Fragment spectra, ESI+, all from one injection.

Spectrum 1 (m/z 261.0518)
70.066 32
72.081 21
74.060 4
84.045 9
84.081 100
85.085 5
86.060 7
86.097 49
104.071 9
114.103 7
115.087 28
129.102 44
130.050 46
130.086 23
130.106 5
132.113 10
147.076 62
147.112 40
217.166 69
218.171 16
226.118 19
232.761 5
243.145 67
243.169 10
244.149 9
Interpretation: Low-mass fragments fit 147.076 C5H11N2O3+. Elutes at 1.4 min.

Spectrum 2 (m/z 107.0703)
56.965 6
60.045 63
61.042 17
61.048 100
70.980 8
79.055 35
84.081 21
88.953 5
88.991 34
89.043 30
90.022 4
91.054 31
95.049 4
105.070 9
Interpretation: Low-mass fragments fit 84.081 C5H10N+, 60.045 C2H6NO+. Elutes at 1.5 min.

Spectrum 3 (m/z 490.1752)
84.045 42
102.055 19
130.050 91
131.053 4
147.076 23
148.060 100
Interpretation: Reads as magnesium adduct ion (MgC17H30N4O11+). Elutes at 1.5 min.

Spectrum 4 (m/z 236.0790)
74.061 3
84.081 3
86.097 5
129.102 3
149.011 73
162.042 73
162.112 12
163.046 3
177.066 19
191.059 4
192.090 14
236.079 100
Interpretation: Tentative composition C9H15KN3O2+. Another ion of the same compound would help confirm this. Elutes at 1.4 min.
Annotated peaks: 74.061 C3H8NO+ (loss of C6H7KN2O); 84.081 C5H10N+ (loss of C4H5KN2O2); 86.097 C5H12N+ (loss of C4H3KN2O2); 129.102 C6H13N2O+ (loss of C3H2KNO); 149.011 C5H6KN2O+ (loss of C4H9NO); 162.042 C6H9KN3+ (loss of C3H6O2); 192.090 C8H15KN3+ (loss of CO2); 236.079 C9H15KN3O2+ precursor

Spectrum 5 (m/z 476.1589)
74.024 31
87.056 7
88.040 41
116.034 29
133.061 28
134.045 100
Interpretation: Tentative formulas, best first: C29H22N3O4+ 0.41; C21H26N5O6S+ 0.12. Low-mass fragments fit 116.034 C4H6NO3+, 88.040 C3H6NO2+, 87.056 C3H7N2O+, 74.024 C2H4NO2+. Elutes at 1.5 min.

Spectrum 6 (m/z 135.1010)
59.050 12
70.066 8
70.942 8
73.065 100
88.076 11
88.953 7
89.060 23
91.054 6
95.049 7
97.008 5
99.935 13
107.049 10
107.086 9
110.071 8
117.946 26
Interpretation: [M+H]+ of C6H14O3, probably 2-(2-Ethoxyethoxy)ethanol, CCOCCOCCO. Class: Organooxygen compounds. Elutes at 1.4 min.
Annotated peaks: 59.050 C3H7O+ (loss of C3H8O2); 73.065 C4H9O+ (piece *CCOCC); 89.060 C4H9O2+ (loss of C2H6O)
Possible structures for C6H14O3 [M+H]+ (probability): 2-(2-Ethoxyethoxy)ethanol, CCOCCOCCO: 0.76; something else: 0.24

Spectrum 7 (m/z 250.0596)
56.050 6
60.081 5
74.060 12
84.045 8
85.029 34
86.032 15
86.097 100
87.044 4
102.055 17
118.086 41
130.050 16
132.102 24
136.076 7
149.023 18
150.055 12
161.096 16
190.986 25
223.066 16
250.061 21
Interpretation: The ion is C7H18KNO4P+. Another ion of the same compound would help confirm this. Elutes at 1.5 min.

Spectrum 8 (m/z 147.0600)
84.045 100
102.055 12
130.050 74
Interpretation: Low-mass fragments fit 84.045 C4H6NO+. Elutes at 1.5 min.

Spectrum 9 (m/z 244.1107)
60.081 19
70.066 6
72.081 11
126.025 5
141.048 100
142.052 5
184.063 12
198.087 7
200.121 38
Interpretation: [M+H]+ of C10H17N3O2S, probably S-methyl-ergothioneine, CSc1ncc(CC(C(=O)[O-])[N+](C)(C)C)[nH]1. Class: Carboxylic acids and derivatives. Elutes at 1.5 min.
Annotated peaks: 60.081 C3H10N+ protonated trimethylamine; 70.066 C4H8N+ (loss of C6H10N2O2S); 72.081 C4H10N+ (loss of C6H8N2O2S); 141.048 C6H9N2S+ (loss of C4H9NO2); 200.121 C9H18N3S+ (loss of CO2)
Possible structures for C10H17N3O2S [M+H]+ (probability): S-methyl-ergothioneine, CSc1ncc(CC(C(=O)[O-])[N+](C)(C)C)[nH]1: 0.70; something else: 0.30

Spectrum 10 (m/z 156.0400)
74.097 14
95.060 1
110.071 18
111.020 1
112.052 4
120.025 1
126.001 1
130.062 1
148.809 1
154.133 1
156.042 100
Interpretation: Unassigned. Elutes at 1.6 min.

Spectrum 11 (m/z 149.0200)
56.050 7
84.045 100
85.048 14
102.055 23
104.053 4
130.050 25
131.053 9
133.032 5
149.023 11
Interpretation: Unassigned. Elutes at 1.6 min.

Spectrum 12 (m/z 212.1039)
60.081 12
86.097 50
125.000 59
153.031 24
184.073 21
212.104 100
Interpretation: [M]+ of C7H19NO4P, probably 2-[ethoxy(hydroxy)phosphoryl]oxyethyl-trimethylazanium, CCOP(=O)(O)OCC[N+](C)(C)C. Elutes at 1.7 min.
Annotated peaks: 60.081 C3H10N+ protonated trimethylamine; 86.097 C5H12N+ (loss of C2H7O4P); 125.000 C2H6O4P+ (loss of C5H13N); 153.031 C4H10O4P+ (piece *CCOP(=O)(O)OCC); 184.073 C5H15NO4P+ phosphocholine head group; 212.104 C7H19NO4P+ precursor
Possible structures for C7H19NO4P [M]+ (probability): 2-[ethoxy(hydroxy)phosphoryl]oxyethyl-trimethylazanium, CCOP(=O)(O)OCC[N+](C)(C)C: 0.79; something else: 0.21

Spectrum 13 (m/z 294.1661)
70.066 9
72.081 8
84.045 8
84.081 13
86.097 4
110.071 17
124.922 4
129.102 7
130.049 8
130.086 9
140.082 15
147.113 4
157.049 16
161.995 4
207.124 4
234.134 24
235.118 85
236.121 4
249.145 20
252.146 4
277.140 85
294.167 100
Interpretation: C12H20N7O2+; most likely C12H19N7O2 as [M+H]+. No structure assigned. Elutes at 1.4 min.
Annotated peaks: 70.066 C4H8N+; 72.081 C4H10N+; 84.045 C4H6NO+; 84.081 C5H10N+; 86.097 C5H12N+; 110.071 C5H8N3+ (loss of C7H12N4O2); 129.102 C6H13N2O+ (loss of C6H7N5O); 130.086 C6H12NO2+ (loss of C6H8N6); 140.082 C6H10N3O+ (loss of C6H10N4O); 147.113 C6H15N2O2+ (loss of C6H5N5); 207.124 C10H15N4O+ (loss of C2H5N3O); 234.134 C11H16N5O+ (loss of CH4N2O); 235.118 C11H15N4O2+ (loss of CH5N3); 249.145 C11H17N6O+ (loss of CH3NO); 252.146 C11H18N5O2+ (loss of CH2N2); 277.140 C12H17N6O2+ (loss of NH3); 294.167 C12H20N7O2+ precursor
Possible structures for C12H19N7O2 [M+H]+ (probability): N=C(N)NCCCC1NC(=O)C(Cc2cnc[nH]2)NC1=O (in silico): 0.20; something else: 0.80

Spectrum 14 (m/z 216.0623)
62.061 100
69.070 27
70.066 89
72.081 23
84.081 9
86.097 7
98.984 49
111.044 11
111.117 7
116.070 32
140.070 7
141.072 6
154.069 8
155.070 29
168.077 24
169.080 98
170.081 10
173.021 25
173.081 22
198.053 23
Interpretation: [M+H]+ of C5H14NO6P, probably glycerol-3-phosphoethanolamine, NCCOP(=O)(O)OCC(O)CO. A better scan would help confirm this. Elutes at 1.5 min.
Annotated peaks: 62.061 C2H8NO+ (loss of C3H7O5P); 69.070 C5H9+ (loss of H6NO6P); 70.066 C4H8N+ (loss of CH7O6P); 72.081 C4H10N+ (loss of CH5O6P); 84.081 C5H10N+ (loss of H5O6P); 86.097 C5H12N+ (loss of H3O6P); 98.984 H4O4P+ (loss of C5H11NO2); 116.070 C5H10NO2+ (loss of H5O4P); 173.021 C3H10O6P+ (loss of C2H5N); 198.053 C5H13NO5P+ (loss of H2O)
Possible structures for C5H14NO6P [M+H]+ (probability): glycerol-3-phosphoethanolamine, NCCOP(=O)(O)OCC(O)CO: 0.79; something else: 0.21

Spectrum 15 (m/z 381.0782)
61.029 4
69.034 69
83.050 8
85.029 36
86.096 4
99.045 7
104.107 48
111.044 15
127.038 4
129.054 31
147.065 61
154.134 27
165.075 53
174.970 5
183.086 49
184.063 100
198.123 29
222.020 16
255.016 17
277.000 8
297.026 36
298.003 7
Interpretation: Tentative composition C12H22KO11+. Another ion of the same compound would help confirm this. Elutes at 1.6 min.
Annotated peaks: 61.029 C2H5O2+; 69.034 C4H5O+; 83.050 C5H7O+; 85.029 C4H5O2+; 99.045 C5H7O2+; 111.044 C6H7O2+; 127.038 C6H7O3+; 129.054 C6H9O3+; 147.065 C6H11O4+; 165.075 C6H13O5+; 183.086 C6H15O6+ (loss of C6H7KO5)

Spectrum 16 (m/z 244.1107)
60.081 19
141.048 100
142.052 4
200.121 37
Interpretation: [M+H]+ of C10H17N3O2S, probably S-methyl-ergothioneine, CSc1ncc(CC(C(=O)[O-])[N+](C)(C)C)[nH]1. Elutes at 1.4 min.
Annotated peaks: 60.081 C3H10N+ protonated trimethylamine; 141.048 C6H9N2S+ (loss of C4H9NO2); 200.121 C9H18N3S+ (loss of CO2)
Possible structures for C10H17N3O2S [M+H]+ (probability): S-methyl-ergothioneine, CSc1ncc(CC(C(=O)[O-])[N+](C)(C)C)[nH]1: 0.72; something else: 0.28

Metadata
The study covers: Bacteria, Fungi
Acquired on: Q Exactive Plus
Material: building material coupon swab
Setting: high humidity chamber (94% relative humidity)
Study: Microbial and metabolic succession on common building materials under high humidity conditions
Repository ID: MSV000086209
